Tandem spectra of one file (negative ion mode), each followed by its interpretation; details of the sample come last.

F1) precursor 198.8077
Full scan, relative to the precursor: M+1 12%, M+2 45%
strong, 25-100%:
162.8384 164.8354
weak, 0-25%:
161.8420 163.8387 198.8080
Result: Reads as inorganic or metal-containing ion. (p = 0.80). Eluted at 6.3 min. CE 40.

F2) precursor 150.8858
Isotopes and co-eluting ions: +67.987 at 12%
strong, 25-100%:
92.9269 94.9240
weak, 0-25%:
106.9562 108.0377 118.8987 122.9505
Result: Reads as inorganic or metal-containing ion. (p = 0.80). Eluted at 6.3 min. CE 40.

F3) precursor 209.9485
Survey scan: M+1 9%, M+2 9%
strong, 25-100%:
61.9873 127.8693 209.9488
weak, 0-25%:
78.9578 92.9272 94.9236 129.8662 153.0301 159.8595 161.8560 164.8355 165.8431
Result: Reads as inorganic or metal-containing ion. (p = 0.80). Eluted at 6.3 min. CE 40.

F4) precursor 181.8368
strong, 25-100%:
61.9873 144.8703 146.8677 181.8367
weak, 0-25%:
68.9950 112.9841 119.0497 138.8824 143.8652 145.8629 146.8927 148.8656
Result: Reads as inorganic or metal-containing ion. (p = 0.80). Eluted at 6.3 min. CE 40.

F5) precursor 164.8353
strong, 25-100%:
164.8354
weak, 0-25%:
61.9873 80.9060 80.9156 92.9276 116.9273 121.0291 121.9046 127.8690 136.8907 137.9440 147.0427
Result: Reads as inorganic or metal-containing ion. (p = 0.80). Eluted at 6.3 min. CE 40.

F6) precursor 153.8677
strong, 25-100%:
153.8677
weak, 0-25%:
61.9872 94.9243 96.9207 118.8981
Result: Reads as inorganic or metal-containing ion. (p = 0.80). Eluted at 6.3 min. CE 40.

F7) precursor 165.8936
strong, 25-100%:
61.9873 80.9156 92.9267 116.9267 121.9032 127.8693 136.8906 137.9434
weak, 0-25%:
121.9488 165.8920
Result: Reads as inorganic or metal-containing ion. (p = 0.80). Eluted at 6.3 min. CE 40.

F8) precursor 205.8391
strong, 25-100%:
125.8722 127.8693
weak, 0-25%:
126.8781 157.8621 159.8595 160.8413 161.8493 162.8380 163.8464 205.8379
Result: Reads as inorganic or metal-containing ion. (p = 0.80). Eluted at 6.3 min. CE 40.

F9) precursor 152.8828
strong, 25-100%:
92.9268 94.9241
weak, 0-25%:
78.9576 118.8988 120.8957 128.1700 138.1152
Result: Reads as inorganic or metal-containing ion. (p = 0.80). Eluted at 6.3 min. CE 40.

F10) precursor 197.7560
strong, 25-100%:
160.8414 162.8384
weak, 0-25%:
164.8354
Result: Reads as inorganic or metal-containing ion. (p = 0.80) The spectrum may be mixed. Eluted at 6.3 min. CE 40.

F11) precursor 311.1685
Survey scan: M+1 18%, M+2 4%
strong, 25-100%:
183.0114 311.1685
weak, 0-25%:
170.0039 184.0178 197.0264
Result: Ranked ion formulas (unconfirmed): C17H27O3S- (score 0.55, explains 55%). The first would be C17H28O3S as [M-H]-. Eluted at 6.3 min. CE 40.

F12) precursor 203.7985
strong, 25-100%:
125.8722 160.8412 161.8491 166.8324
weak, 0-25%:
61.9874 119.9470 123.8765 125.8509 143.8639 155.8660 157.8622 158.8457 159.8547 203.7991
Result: Reads as inorganic or metal-containing ion. (p = 0.80). Eluted at 6.3 min. CE 40.

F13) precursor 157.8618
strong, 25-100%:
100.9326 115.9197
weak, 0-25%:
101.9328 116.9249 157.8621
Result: Reads as inorganic or metal-containing ion. (p = 0.80). Eluted at 6.3 min. CE 40.

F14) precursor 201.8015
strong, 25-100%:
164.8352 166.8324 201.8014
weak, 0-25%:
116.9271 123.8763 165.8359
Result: Reads as inorganic or metal-containing ion. (p = 0.80). Eluted at 6.3 min. CE 40.

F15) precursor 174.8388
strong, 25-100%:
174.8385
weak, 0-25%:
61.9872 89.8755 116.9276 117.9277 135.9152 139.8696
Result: Reads as inorganic or metal-containing ion. (p = 0.80). Eluted at 6.3 min. CE 40.

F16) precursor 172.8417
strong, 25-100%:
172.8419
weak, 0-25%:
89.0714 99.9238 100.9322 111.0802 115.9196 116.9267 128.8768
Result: Reads as inorganic or metal-containing ion. (p = 0.80). Eluted at 6.3 min. CE 40.

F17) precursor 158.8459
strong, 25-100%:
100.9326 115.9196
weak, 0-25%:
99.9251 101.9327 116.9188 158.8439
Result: Reads as inorganic or metal-containing ion. (p = 0.80) The spectrum may be mixed. Eluted at 6.3 min. CE 40.

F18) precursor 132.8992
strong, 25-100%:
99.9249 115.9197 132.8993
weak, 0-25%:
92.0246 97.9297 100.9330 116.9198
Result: Reads as inorganic or metal-containing ion. (p = 0.80) The spectrum may be mixed. Eluted at 6.3 min. CE 40.

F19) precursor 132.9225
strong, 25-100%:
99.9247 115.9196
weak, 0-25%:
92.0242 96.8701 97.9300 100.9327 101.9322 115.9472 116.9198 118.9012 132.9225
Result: Reads as inorganic or metal-containing ion. (p = 0.80). Eluted at 6.3 min. CE 40.

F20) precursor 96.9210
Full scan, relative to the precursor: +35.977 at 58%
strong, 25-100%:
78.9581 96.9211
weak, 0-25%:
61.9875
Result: Reads as inorganic or metal-containing ion. A better scan would help confirm this. (p = 0.78). Eluted at 6.3 min. CE 40.

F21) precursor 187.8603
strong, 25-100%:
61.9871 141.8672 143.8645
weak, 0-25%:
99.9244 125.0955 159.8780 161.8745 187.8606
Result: Reads as inorganic or metal-containing ion. (p = 0.80). Eluted at 6.3 min. CE 40.

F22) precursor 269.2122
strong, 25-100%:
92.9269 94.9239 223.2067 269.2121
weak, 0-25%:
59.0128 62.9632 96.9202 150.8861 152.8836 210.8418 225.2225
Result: Mass differences fit CH2O2 to 223.2067. The spectrum may be mixed. Eluted at 6.3 min. CE 40.

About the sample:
Source: Homo sapiens
Acquired on: Thermo Orbitrap Exploris 120
Study design: Whole blood metabolomics of patients with maple syrup urine disease (BCKDHA mutation), patients after liver transplantation, and healthy controls. The design compares disease and post-transplant groups with healthy controls in positive and negative ion modes.
Material: whole blood
Method: negative ion mode, C18
Run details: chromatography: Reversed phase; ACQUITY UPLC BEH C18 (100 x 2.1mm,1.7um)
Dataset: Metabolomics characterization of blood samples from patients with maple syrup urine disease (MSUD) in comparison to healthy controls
